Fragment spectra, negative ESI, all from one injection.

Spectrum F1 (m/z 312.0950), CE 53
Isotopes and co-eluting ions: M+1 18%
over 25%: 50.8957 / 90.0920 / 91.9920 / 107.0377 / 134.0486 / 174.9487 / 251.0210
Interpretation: Tentatively Adenosine, Nc1ncnc2c1ncn2C1OC(CO)C(O)C1O (C10H13N5O4, [M+HCOO]-). Observed at 1417 s.

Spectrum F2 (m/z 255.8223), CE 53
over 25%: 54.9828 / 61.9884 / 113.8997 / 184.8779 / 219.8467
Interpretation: Reads as inorganic or metal-containing ion. Estimated probability 0.65. Observed at 1421 s.

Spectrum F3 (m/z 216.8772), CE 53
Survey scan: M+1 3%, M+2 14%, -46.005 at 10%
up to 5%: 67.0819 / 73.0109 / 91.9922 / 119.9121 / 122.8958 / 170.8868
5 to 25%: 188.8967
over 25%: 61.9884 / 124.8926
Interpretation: Reads as inorganic or metal-containing ion. Estimated probability 0.80. Observed at 1423 s.

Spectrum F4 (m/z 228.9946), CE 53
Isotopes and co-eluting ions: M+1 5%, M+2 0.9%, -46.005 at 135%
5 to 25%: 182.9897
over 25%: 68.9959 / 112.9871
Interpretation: Tentative composition C4H3F6O4-. Estimated probability 0.84. Observed at 1426 s.
Peaks: m/z 68.9959 CF3- | m/z 182.9897 C3HF6O2- loss of CH2O2

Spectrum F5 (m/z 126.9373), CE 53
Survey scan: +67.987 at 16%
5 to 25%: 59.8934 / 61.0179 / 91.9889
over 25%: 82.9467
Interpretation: Reads as inorganic or metal-containing ion. Estimated probability 0.65. Observed at 1426 s.

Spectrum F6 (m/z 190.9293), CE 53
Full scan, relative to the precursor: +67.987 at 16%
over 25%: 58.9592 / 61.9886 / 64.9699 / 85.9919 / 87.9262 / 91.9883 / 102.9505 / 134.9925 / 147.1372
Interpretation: Reads as inorganic or metal-containing ion. A better scan would help confirm this. Estimated probability 0.78. Observed at 1427 s.

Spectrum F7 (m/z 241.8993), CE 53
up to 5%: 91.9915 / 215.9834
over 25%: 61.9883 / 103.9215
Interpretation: Reads as inorganic or metal-containing ion. A better scan would help confirm this. Estimated probability 0.78. Observed at 1430 s.

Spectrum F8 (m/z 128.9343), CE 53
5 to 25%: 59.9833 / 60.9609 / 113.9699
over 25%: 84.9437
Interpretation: Reads as inorganic or metal-containing ion. Estimated probability 0.65. The spectrum may be mixed. Observed at 1430 s.

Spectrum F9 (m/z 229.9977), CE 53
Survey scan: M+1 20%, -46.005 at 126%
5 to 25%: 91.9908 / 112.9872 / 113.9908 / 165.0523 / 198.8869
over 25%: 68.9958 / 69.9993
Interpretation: Tentative composition C4H3F6O4-. The selected precursor is its M+1 isotope peak. Estimated probability 0.80. Observed at 1430 s.

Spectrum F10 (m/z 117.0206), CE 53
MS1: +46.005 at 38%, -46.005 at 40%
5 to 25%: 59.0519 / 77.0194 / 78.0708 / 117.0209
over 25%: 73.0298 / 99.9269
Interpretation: Neutral losses: CO2 to 73.0298. Low-mass fragments fit 73.0298 C3H5O2-. Observed at 1433 s.

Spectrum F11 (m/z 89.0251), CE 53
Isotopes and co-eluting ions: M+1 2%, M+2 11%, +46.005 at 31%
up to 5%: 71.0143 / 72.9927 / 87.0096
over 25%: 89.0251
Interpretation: Likely formula C3H6O3 ([M-H]-, ion C3H5O3-). Estimated probability 0.84. Observed at 1436 s.
Peaks: m/z 71.0143 C3H3O2- loss of H2O | m/z 72.9927 C2HO3- loss of CH4 | m/z 89.0251 precursor
Structure candidates for C3H6O3 [M-H]-, most likely first: Lactic acid, CC(O)C(=O)O, p=24% | 1,1-dihydroxypropan-2-one, CC(=O)C(O)O, p=8% | Dihydroxyacetone, O=C(CO)CO, p=6% | prop-2-ene-1,1,2-triol, C=C(O)C(O)O, p=5% | 3,3-dihydroxypropanal, O=CCC(O)O, p=4% | other, p=53%

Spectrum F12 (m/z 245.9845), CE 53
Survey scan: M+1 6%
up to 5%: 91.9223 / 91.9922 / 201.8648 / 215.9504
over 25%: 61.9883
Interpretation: Tentative formulas, best first: C4H9NO7PS- 0.36. Observed at 1436 s.

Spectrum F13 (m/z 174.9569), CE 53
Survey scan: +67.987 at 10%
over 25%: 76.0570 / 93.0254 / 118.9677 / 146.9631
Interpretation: Reads as inorganic or metal-containing ion. A better scan would help confirm this. Estimated probability 0.78. Observed at 1436 s.

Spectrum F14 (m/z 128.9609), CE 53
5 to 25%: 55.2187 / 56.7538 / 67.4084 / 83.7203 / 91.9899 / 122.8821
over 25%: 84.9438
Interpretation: Reads as inorganic or metal-containing ion. Estimated probability 0.80. The spectrum may be mixed. Observed at 1437 s.

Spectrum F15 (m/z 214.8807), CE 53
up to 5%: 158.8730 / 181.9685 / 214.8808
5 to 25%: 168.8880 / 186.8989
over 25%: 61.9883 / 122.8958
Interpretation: Reads as inorganic or metal-containing ion. Estimated probability 0.80. Observed at 1443 s.

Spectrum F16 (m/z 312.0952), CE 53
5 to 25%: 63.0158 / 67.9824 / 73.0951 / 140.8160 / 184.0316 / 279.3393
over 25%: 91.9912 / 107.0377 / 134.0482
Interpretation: Tentative composition C11H14N5O6-. A better scan would help confirm this. Estimated probability 0.69. Observed at 1443 s.
Peaks: m/z 107.0377 C6H5NO-• | m/z 134.0482 C5H4N5-
Structure candidates for C10H13N5O4 [M+HCOO]-, most likely first: Adenosine, Nc1ncnc2c1ncn2C1OC(CO)C(O)C1O, p=29% | other, p=71%

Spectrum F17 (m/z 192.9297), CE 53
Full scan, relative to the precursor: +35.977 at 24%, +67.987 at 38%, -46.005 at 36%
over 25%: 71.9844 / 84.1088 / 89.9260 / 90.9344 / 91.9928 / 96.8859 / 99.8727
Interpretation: Reads as inorganic or metal-containing ion. Estimated probability 0.65. Observed at 1443 s.

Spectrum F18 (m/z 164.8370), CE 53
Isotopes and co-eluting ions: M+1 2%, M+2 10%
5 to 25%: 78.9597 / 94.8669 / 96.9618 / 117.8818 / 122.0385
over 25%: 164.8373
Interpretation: Reads as inorganic or metal-containing ion. Estimated probability 0.65. Observed at 1446 s.

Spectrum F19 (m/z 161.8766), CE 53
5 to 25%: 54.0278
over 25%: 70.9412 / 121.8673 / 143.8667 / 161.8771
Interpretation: Reads as inorganic or metal-containing ion. Estimated probability 0.65. Observed at 1446 s.

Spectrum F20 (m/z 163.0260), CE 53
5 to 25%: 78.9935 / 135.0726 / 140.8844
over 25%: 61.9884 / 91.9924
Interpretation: Tentative composition C6H3N4O2-. The spectrum may be mixed. Observed at 1447 s.

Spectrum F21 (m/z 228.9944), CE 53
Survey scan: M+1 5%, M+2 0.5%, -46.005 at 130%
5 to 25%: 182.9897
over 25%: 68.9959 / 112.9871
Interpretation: Tentative composition C4H3F6O4-. Estimated probability 0.84. Observed at 1449 s.
Peaks: m/z 68.9959 CF3- | m/z 182.9897 C3HF6O2- loss of CH2O2

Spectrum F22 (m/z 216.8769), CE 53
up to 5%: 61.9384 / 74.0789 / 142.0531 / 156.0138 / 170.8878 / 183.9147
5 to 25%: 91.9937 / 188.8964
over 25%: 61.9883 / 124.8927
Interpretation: Reads as inorganic or metal-containing ion. Estimated probability 0.80. Observed at 1449 s.

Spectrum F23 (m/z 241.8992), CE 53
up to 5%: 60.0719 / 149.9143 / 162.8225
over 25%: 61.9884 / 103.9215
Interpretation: Reads as inorganic or metal-containing ion. Estimated probability 0.80. Observed at 1452 s.

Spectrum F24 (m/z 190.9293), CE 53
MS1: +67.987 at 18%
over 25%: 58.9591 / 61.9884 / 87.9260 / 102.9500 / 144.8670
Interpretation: Reads as inorganic or metal-containing ion. Estimated probability 0.80. Observed at 1453 s.

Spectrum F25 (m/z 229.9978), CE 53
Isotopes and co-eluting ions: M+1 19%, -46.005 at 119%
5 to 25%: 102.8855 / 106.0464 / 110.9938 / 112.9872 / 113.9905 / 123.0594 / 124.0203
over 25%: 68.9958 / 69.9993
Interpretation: Tentative composition C4H3F6O4-. The selected precursor is its M+1 isotope peak. Estimated probability 0.57. Observed at 1456 s.

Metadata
Source: Mus musculus
Acquired on: Thermo Q Exactive Orbitrap
Material: duodenum intestinal content
Time: 4 h after injection
Treatment: vehicle (saline)
This injection: chromatography: HILIC; Merck SeQuant ZIC-HILIC (150 x 2.1 mm, 5 µm); treatment group: Vehicle; sample source: Intestinal content
Project: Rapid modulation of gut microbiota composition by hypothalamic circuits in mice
